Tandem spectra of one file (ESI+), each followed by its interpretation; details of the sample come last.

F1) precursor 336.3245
69.069:14[C5H9+] 71.086:32[C5H11+] 81.072:27[C6H9+] 83.084:33[C6H11+] 89.060:100 95.086:24[C7H11+] 97.102:40[C7H13+] 109.101:16[C8H13+] 111.080:12[C7H11O+] 121.100:16[C9H13+] 123.079:12[C8H11O+] 135.116:14[C10H15+] 137.131:13[C10H17+] 149.133:20[C11H17+] 151.096:37 185.116:13 254.870:15 319.300:20[C22H39O+ (NH3 lost)]
Result: Tentative composition C22H42NO+. This scan alone may not settle the call. Confidence 0.89. RT = 1045 s

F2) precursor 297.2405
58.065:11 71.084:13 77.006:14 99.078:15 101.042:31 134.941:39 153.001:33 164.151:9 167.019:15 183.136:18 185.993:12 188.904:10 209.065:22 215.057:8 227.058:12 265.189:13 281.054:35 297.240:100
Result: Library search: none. No formula scored well. RT = 1047 s

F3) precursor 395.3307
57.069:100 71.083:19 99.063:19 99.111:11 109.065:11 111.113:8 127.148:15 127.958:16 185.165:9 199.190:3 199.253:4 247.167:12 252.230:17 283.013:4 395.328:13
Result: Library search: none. Tentative formulas, best first: C28H43O+ (33% of fragment height). RT = 1047 s

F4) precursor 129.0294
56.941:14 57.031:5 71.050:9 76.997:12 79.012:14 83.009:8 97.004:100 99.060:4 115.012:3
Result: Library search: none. Tentative formulas, best first: C4H5N2O3+ (34% of fragment height). RT = 1049 s

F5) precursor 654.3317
57.069:4[C4H9+] 73.063:7[C4H9O+] 100.111:4 371.164:3 393.772:3 421.109:6 467.321:3 508.365:3 525.182:14[C25H35O8P2+] 581.241:99[C29H43O8P2+ (C4H11N lost)] 582.243:15 582.534:3 637.303:100[C33H51O8P2+ (NH3 lost)] 638.313:5
Result: [M+NH4]+ of C33H50O8P2; best candidate, uncertain: CC(C)(C)c1ccc(OP2(=O)OCC3(CO2)COP(=O)(Oc2ccc(C(C)(C)C)cc2C(C)(C)C)OC3)c(C(C)(C)C)c1. This scan alone may not settle the call. Confidence 0.56. RT = 1049 s.
Structure candidates for C33H50O8P2 [M+NH4]+, most likely first: CC(C)(C)c1ccc(OP2(=O)OCC3(CO2)COP(=O)(Oc2ccc(C(C)(C)C)cc2C(C)(C)C)OC3)c(C(C)(C)C)c1 56%; other 44%

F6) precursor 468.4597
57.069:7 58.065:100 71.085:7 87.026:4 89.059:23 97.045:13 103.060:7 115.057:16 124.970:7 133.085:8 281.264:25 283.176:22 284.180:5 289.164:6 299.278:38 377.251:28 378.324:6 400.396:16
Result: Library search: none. No formula scored well. Mass differences fit C5H8 to 400.396. RT = 1050 s

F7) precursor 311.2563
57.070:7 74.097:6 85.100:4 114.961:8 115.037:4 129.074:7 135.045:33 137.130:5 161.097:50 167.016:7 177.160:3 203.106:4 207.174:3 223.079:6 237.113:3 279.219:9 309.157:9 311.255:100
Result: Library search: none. No formula scored well. RT = 1055 s

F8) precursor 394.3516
195.123:17[C8H19O5+] 339.343:1 361.827:1 362.314:2 377.326:35[C21H45O5+ (NH3 lost)] 378.328:1 394.353:100[precursor]
Result: Tentative composition C21H48NO5+. Likely class: Organooxygen compounds. Confidence 0.67. RT = 1056 s.
Structure candidates for C21H44O5 [M+NH4]+, most likely first: 2-[2-[2-(2-tridecoxyethoxy)ethoxy]ethoxy]ethanol, CCCCCCCCCCCCCOCCOCCOCCOCCO 33%; other 67%

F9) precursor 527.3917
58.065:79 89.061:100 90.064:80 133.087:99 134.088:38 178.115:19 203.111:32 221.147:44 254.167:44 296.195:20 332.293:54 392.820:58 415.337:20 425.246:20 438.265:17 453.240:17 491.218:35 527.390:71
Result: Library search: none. No formula scored well. RT = 1057 s

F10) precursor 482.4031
58.065:6 71.086:13[C5H11+] 85.101:4[C6H13+] 89.060:100 90.063:4 133.086:51 138.984:6 159.082:8[C11H11O+] 177.111:24 223.100:3 239.147:9[C10H23O6+] 283.176:46[C12H27O7+] 303.775:3 313.294:3 340.796:4 377.253:4 391.267:19 447.330:6
Result: C25H56NO7+; most likely C25H52O7 as [M+NH4]+. No structure assigned. Confidence 0.77. RT = 1058 s.
Structure candidates for C25H52O7 [M+NH4]+, most likely first: CCCCCCCCCCCCCOCCOCCOCCOCCOCCOCCO 13%; CCCCCCCCCCCC(C)OCCOCCOCCOCCOCCOCCO (in silico) 7%; other 80%

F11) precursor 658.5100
57.068:6[C4H9+] 71.028:4 89.059:52[C4H9O2+] 131.070:16[C6H11O3+] 133.086:100[C6H13O3+] 159.084:5 175.092:5 177.111:21[C8H17O4+] 202.109:5[C9H16NO4+] 221.138:12[C10H21O5+] 239.148:4 265.164:8[C12H25O6+] 283.172:5[C19H23O2+] 289.103:3 398.348:5 459.283:28[C20H43O11+] 552.190:4 658.502:4
Result: C33H72NO11+; most likely C33H68O11 as [M+NH4]+. No structure assigned. Likely class: Organooxygen compounds. Confidence 0.72. RT = 1060 s.
Structure candidates for C33H68O11 [M+NH4]+, most likely first: CCCCCCCCCCCC(C)OCCOCCOCCOCCOCCOCCOCCOCCOCCOCCO 18%; C13-Alcohol-10-ethoxylate, CCCCCCCCCCCCCOCCOCCOCCOCCOCCOCCOCCOCCOCCOCCO 11%; other 71%

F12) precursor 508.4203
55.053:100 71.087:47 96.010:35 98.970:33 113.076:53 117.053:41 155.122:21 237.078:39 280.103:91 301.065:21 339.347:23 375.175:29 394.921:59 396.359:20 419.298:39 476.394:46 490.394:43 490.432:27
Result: Tentative composition C27H58NO7+. This ion alone may not settle the call. Some main peaks are unassigned, so the spectrum may be mixed. RT = 1061 s

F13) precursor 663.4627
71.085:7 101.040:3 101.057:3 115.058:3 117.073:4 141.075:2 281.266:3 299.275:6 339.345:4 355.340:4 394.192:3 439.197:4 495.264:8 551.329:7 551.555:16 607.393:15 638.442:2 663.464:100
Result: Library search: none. No formula scored well. Mass differences fit C4H8 to 607.393. RT = 1061 s

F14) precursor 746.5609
57.068:4 89.060:93[C4H9O2+] 131.066:10 132.062:6 133.086:100[C6H13O3+] 134.091:9 159.082:11[C11H11O+] 177.112:31[C8H17O4+] 185.131:5[C14H17+] 265.158:7[C19H21O+] 266.172:4 344.134:4 367.304:10 462.368:4 547.334:26[C24H51O13+] 566.853:5 640.400:4 746.556:10[precursor]
Result: Tentative composition C37H80NO13+. Likely class: Organooxygen compounds. Confidence 0.66. RT = 1062 s.
Structure candidates for C37H76O13 [M+NH4]+, most likely first: CCCCCCCCCCCCCOCCOCCOCCOCCOCCOCCOCCOCCOCCOCCOCCOCCO 16%; CCCCCCCCCCCC(C)OCCOCCOCCOCCOCCOCCOCCOCCOCCOCCOCCOCCO (in silico) 6%; other 78%

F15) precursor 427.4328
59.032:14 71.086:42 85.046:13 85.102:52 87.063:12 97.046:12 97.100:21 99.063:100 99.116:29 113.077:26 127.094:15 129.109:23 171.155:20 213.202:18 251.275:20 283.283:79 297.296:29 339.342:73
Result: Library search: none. No formula scored well. RT = 1063 s

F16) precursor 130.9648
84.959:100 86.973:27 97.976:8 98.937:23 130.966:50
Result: Reads as inorganic or metal-containing ion. This scan alone may not settle the call. Confidence 0.66. RT = 1067 s

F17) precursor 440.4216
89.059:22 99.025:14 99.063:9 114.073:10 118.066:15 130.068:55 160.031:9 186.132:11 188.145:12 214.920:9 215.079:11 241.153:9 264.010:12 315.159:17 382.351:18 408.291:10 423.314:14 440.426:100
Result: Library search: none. No formula scored well. RT = 1071 s

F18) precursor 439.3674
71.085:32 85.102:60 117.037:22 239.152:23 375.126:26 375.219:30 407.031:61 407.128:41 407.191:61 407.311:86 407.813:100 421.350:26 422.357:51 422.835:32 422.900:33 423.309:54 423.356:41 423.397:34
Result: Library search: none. No formula scored well. RT = 1071 s

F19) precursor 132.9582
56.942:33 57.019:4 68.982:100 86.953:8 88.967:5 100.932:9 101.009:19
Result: Reads as inorganic or metal-containing ion. Confidence 0.80. RT = 1072 s

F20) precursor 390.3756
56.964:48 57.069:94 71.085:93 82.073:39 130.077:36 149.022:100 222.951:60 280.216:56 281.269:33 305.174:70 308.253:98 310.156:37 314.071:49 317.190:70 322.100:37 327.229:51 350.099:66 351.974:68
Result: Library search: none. No formula scored well. RT = 1072 s

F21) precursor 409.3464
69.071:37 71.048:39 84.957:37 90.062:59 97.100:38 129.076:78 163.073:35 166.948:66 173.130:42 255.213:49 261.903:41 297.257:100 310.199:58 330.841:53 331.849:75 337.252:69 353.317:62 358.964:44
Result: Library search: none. No formula scored well. RT = 1075 s

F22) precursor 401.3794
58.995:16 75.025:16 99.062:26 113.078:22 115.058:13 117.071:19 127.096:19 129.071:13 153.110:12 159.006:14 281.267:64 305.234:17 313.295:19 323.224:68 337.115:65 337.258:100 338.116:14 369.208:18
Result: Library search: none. No formula scored well. RT = 1076 s

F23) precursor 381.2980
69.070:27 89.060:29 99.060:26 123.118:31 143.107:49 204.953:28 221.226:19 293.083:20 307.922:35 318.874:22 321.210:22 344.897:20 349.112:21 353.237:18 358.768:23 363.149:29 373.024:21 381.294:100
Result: Composition C21H42NaO4+; not identified further. This ion alone may not settle the call. Some main peaks are unassigned, so the spectrum may be mixed. RT = 1077 s

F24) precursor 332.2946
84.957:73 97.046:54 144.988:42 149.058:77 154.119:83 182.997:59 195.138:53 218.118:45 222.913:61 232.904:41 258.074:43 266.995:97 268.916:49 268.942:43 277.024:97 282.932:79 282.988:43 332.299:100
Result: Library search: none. No formula scored well. RT = 1077 s

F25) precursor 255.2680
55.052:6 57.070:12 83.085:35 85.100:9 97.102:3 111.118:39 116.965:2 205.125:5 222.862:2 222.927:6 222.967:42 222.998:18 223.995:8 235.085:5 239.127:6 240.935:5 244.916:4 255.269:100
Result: C17H35O+; most likely C17H34O as [M+H]+. No structure assigned. RT = 1079 s

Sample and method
Mass spectrometer: 6545 Q-TOF LC/MS
Study design: Bronchoalveolar lavage fluid from mice with or without induced acute respiratory distress syndrome (ARDS) was profiled by untargeted metabolomics. ARDS mice were treated with engineered extracellular vesicles carrying IL10 or IL4, compared with LPS-only and sham groups and healthy controls.
Run type: blank
Project: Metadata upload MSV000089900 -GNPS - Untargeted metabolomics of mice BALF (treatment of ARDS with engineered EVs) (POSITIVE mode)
